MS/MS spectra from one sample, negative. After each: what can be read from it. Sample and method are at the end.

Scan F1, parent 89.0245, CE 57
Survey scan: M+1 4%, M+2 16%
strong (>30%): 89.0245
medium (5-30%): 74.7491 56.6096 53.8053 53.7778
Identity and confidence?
Tentative composition C3H5O3-. A better scan would help confirm this. Eluted at 456 s.

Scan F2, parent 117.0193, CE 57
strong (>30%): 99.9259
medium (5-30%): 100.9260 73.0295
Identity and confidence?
The ion is C4H5O4-. The spectrum may be mixed. Eluted at 451 s.

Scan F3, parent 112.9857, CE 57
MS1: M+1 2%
strong (>30%): 68.9958 [CF3- loss of CO2]
Annotation?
Likely Trifluoroacetic acid, O=C(O)C(F)(F)F (C2HF3O2, [M-H]-). Class: Carboxylic acids and derivatives. (p = 0.76). Eluted at 442 s.
Ranked candidates for C2HF3O2 [M-H]-: Trifluoroacetic acid, O=C(O)C(F)(F)F (0.76); something else (0.24)

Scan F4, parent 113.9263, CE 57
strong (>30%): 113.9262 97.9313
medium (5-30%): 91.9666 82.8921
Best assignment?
Reads as inorganic or metal-containing ion. A better scan would help confirm this. (p = 0.78). Eluted at 449 s.

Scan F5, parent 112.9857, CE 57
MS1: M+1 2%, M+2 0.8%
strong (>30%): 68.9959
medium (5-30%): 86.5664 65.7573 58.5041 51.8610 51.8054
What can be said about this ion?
The ion is C2F3O2-. A better scan would help confirm this. Much of the strong signal is not assigned to this ion. Eluted at 462 s.

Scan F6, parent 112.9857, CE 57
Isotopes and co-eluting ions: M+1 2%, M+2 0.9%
strong (>30%): 68.9958 [CF3- loss of CO2]
medium (5-30%): 95.9058 87.1933 84.1123 64.7840
What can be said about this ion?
Likely Trifluoroacetic acid, O=C(O)C(F)(F)F (C2HF3O2, [M-H]-). (p = 0.76). Eluted at 457 s.
Ranked candidates for C2HF3O2 [M-H]-: Trifluoroacetic acid, O=C(O)C(F)(F)F (0.76); something else (0.24)

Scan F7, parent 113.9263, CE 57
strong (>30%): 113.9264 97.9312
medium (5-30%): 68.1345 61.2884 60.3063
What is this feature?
Reads as inorganic or metal-containing ion. A better scan would help confirm this. (p = 0.71). Eluted at 444 s.

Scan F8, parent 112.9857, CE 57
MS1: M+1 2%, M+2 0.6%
strong (>30%): 68.9957 [CF3- loss of CO2]
medium (5-30%): 112.9855 [precursor]
weak (<5%): 97.9317
Best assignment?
Likely Trifluoroacetic acid, O=C(O)C(F)(F)F (C2HF3O2, [M-H]-). (p = 0.82). Eluted at 452 s.
Ranked candidates for C2HF3O2 [M-H]-: Trifluoroacetic acid, O=C(O)C(F)(F)F (0.82); something else (0.18)

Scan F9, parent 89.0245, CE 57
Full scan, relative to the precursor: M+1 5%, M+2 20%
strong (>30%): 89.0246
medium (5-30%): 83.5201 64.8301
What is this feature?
Tentative composition C3H5O3-. A better scan would help confirm this. Eluted at 461 s.

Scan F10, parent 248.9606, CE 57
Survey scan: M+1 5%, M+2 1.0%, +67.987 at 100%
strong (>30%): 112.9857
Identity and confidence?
Reads as inorganic or metal-containing ion. (p = 0.65). Eluted at 462 s.

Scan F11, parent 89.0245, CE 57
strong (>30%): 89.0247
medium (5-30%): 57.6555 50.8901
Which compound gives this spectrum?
The ion is C3H5O3-. A better scan would help confirm this. Eluted at 446 s.

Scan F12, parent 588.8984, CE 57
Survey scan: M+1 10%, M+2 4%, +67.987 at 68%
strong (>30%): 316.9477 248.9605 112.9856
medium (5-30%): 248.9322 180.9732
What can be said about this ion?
Reads as inorganic or metal-containing ion. (p = 0.80). Eluted at 460 s.

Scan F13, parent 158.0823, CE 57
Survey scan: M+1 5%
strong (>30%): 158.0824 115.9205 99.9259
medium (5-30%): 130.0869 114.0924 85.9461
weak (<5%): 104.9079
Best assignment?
Reads as inorganic or metal-containing ion. (p = 0.80). Eluted at 444 s.

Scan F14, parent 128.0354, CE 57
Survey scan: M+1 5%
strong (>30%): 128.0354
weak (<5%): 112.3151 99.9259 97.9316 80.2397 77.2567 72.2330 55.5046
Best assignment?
The ion is C5H6NO3-. A better scan would help confirm this. Eluted at 461 s.

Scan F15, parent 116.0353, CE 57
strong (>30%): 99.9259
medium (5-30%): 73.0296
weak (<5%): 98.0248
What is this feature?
The ion is C4H6NO3-. Much of the strong signal is not assigned to this ion. The spectrum may be mixed. Eluted at 452 s.

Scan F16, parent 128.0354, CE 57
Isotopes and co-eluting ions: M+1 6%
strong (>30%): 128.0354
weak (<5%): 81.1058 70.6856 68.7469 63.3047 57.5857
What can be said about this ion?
The ion is C5H6NO3-. A better scan would help confirm this. Eluted at 456 s.

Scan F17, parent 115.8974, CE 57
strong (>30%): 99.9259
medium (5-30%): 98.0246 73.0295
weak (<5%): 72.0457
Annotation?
No annotation. The spectrum may be mixed. Eluted at 449 s.

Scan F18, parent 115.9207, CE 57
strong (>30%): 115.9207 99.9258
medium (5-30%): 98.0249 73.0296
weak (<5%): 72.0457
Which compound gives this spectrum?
Unassigned. Eluted at 451 s.

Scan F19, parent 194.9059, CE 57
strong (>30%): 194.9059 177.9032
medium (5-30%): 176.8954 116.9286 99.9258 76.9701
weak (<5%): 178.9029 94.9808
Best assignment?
Reads as inorganic or metal-containing ion. (p = 0.80). Eluted at 441 s.

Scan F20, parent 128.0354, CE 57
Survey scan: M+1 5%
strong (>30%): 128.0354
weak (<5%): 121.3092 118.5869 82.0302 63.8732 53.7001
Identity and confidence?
The ion is C5H6NO3-. A better scan would help confirm this. Eluted at 447 s.

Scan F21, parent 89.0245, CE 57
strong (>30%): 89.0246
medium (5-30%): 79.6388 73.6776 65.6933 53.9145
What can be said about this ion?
The ion is C3H5O3-. A better scan would help confirm this. Eluted at 451 s.

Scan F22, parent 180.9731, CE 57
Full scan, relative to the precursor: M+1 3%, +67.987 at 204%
strong (>30%): 112.9857 [C2F3O2- loss of CHNaO2]
medium (5-30%): 153.2318 148.4326 132.7897 104.9076 56.5813 51.9795 50.7168
Best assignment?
Likely Trifluoroacetic acid, O=C(O)C(F)(F)F (C2HF3O2, [M-H+HCOONa]-). Another ion of the same compound would help confirm this. (p = 0.71). Eluted at 458 s.

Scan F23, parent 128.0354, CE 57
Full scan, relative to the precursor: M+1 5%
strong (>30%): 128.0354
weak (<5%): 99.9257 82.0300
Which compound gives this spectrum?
The ion is C5H6NO3-. A better scan would help confirm this. Eluted at 442 s.

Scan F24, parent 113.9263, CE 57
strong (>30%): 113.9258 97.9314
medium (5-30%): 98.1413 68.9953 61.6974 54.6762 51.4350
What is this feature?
Reads as inorganic or metal-containing ion. A better scan would help confirm this. (p = 0.78). Eluted at 454 s.

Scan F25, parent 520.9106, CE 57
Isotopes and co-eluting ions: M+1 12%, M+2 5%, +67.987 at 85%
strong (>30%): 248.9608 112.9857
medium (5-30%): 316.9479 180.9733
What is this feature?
Reads as inorganic or metal-containing ion. (p = 0.80). Eluted at 459 s.

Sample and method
Source given for the study: Eggerthella lenta
Mass spectrometer: Thermo Q Exactive HF hybrid Orbitrap
Sample: time: 56; time point: TP4; chromatography: HILIC; ACQUITY UPLC BEH Amide (150 x 2.1mm,1.7um)
Title: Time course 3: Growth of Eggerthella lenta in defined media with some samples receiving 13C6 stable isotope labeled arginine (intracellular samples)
